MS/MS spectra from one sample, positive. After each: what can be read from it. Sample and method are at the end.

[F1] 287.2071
abundant (>50%): 287.207 [C13H27N4O3+ (precursor)]. less abundant (10-50%): 114.103 [C5H12N3+], 123.044 [C7H7O2+], 130.097 [C5H12N3O+], 135.046, 139.039 [C7H7O3+], 158.092 [C6H12N3O2+], 182.154 [C11H20NO+], 184.170 [C11H22NO+], 228.159 [C12H22NO3+ loss of CH5N3]. low abundance (<10%): 99.045, 109.066, 111.046, 112.088, 116.072, 127.039 [C6H7O3+], 151.039 [C8H7O3+], 183.157, 230.085, 252.170 [C13H22N3O2+ loss of H2O + NH3], 270.181 [C13H24N3O3+ loss of NH3], 271.119.
Annotation: Ion formula probably C13H27N4O3+. (p = 0.57). Eluted at 1.1 min.

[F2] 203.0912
abundant (>50%): 101.060 [C5H9O2+], 111.044 [C6H7O2+ loss of C3H8O3], 146.060, 188.070. less abundant (10-50%): 83.050 [C5H7O+], 129.055 [C6H9O3+ loss of C3H6O2], 144.081, 147.065, 203.091 [C9H15O5+ (precursor)]. low abundance (<10%): 95.086, 102.063, 112.048, 118.065, 123.081, 130.058, 132.081, 139.075, 157.086 [C8H13O3+ loss of CH2O2], 159.091, 169.086, 170.060, 185.081.
Annotation: Ion formula probably C9H15O5+. (p = 0.62). Eluted at 1.1 min.

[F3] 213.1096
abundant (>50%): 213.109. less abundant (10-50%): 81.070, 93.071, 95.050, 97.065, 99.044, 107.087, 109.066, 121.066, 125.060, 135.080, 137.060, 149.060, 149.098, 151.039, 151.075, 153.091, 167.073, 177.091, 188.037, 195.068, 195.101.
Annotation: Ion formula probably C9H18NaO4+. The call may need more than this one scan. Eluted at 1.1 min.

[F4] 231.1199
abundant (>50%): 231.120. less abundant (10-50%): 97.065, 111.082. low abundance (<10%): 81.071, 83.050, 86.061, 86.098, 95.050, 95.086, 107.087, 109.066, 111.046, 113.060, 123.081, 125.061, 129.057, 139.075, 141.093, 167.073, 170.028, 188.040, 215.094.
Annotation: Low-mass fragments fit 95.086 C7H11+. No formula scored well. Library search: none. Eluted at 1.1 min.

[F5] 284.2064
abundant (>50%): 89.060 [C4H9O2+], 133.086 [C6H13O3+], 239.149 [C10H23O6+ loss of C2H7N]. less abundant (10-50%): 240.152. low abundance (<10%): 90.063, 114.091, 134.089, 151.096 [C6H15O4+], 177.112, 195.123, 267.157, 284.208 [C12H30NO6+ (precursor)].
Annotation: Tentatively 3,6,9,12,15-Pentaoxaheptadecan-1-ol, CCOCCOCCOCCOCCOCCO (C12H26O6, [M+NH4]+). (p = 0.55). Eluted at 1.1 min.
Possible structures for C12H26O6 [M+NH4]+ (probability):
  55% 3,6,9,12,15-Pentaoxaheptadecan-1-ol, CCOCCOCCOCCOCCOCCO
  45% not listed

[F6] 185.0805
abundant (>50%): 109.065 [C7H9O+ loss of C2H4O3], 123.081, 125.060 [C7H9O2+ loss of C2H4O2]. less abundant (10-50%): 79.055 [C6H7+], 81.070 [C6H9+], 85.065 [C5H9O+], 93.070 [C7H9+ loss of C2H4O4], 95.086 [C7H11+ loss of C2H2O4], 97.065 [C6H9O+ loss of C3H4O3], 107.086 [C8H11+ loss of CH2O4], 111.081 [C7H11O+ loss of C2H2O3], 121.065 [C8H9O+ loss of CH2O2 + H2O], 128.107, 139.075 [C8H11O2+ loss of CH2O2], 149.060 [C9H9O2+ loss of 2 H2O], 151.075, 153.055 [C8H9O3+ loss of CH4O], 163.940, 167.070 [C9H11O3+ loss of H2O], 167.106, 181.951, 185.081 [C9H13O4+ (precursor)].
Annotation: C9H13O4+; most likely C9H12O4 as [M+H]+. No structure assigned. (p = 0.76). Eluted at 1.1 min.

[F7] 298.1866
abundant (>50%): 114.092, 253.128 [C10H21O7+ loss of C2H7N]. less abundant (10-50%): 87.046, 89.060 [C4H9O2+], 99.045, 103.039 [C4H7O3+], 123.044 [C7H7O2+], 131.072, 133.088, 136.075, 187.030, 199.096 [C10H15O4+ loss of C2H13NO3], 207.126 [C12H17NO2+•], 235.120, 239.153, 241.108, 281.141. low abundance (<10%): 109.066, 112.088, 121.087, 205.040, 281.107.
Annotation: Ion formula probably C12H28NO7+. This scan alone may not settle the call. (p = 0.77). Eluted at 1.1 min.

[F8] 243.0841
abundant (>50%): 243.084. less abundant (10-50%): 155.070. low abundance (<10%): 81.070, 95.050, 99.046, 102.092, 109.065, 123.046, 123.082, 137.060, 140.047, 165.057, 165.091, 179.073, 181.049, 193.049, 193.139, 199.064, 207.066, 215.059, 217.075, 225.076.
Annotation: Ion formula probably C9H16NaO6+. Another ion of the same compound would help confirm this. Eluted at 1.1 min.

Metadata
Source given for the study: environmental samples
MS platform: Q Exactive
Material: surface swab
Setting: roommates apartment
Extract: 50% ethanol swab
Study: MS Human Habitat Group 4
Keywords: Room, floor, furniture, environment
Repository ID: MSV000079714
